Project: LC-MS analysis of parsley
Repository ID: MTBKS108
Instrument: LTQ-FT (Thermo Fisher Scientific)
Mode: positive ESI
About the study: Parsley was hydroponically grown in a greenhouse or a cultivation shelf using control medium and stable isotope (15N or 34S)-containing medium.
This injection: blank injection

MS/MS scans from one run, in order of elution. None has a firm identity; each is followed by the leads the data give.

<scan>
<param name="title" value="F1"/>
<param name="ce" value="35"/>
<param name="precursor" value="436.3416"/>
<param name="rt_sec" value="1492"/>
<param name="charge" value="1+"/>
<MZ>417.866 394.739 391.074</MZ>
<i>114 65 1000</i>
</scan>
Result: Tentative composition C26H46NO4+. Much of the strong signal is not assigned to this ion.

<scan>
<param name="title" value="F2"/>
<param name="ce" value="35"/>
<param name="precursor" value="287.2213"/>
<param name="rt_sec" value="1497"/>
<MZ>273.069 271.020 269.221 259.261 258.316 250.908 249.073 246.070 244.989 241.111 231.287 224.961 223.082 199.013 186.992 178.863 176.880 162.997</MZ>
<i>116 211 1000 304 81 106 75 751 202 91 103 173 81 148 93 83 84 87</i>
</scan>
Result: Tentative composition C16H31O4+. Much of the strong signal is not assigned to this ion.

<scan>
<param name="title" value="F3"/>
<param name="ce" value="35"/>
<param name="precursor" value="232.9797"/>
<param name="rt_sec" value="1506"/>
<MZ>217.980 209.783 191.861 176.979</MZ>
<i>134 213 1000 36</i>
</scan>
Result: Likely inorganic or metal-containing ion. This scan alone may not settle the call.

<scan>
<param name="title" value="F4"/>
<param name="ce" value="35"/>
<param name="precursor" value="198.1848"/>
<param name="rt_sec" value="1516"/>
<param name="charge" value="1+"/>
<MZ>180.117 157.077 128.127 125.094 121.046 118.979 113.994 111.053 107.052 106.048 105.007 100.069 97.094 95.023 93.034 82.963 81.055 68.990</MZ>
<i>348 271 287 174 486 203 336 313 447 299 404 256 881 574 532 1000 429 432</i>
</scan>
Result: No confident formula. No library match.

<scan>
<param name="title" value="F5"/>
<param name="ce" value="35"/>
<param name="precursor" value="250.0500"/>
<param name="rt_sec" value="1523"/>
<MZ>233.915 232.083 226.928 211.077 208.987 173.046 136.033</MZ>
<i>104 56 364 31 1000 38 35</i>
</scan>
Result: Likely inorganic or metal-containing ion.

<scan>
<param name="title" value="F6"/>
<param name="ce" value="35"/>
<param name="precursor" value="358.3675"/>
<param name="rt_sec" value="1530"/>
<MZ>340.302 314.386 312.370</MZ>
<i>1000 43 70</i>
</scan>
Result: Tentative composition C22H48NO2+. Much of the strong signal is not assigned to this ion.

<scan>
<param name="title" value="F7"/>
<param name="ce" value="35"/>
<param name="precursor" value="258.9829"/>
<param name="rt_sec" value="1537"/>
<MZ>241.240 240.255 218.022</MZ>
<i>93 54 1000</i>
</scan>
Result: Tentative composition C7H8BrN4O2+. Much of the strong signal is not assigned to this ion.

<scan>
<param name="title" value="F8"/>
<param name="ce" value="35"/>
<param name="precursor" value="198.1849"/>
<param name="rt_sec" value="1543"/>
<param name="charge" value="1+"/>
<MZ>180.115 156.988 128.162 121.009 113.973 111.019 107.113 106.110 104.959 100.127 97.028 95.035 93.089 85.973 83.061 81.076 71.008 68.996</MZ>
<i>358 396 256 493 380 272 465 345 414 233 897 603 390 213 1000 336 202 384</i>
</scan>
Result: Tentative composition C12H24NO+. Much of the strong signal is not assigned to this ion.
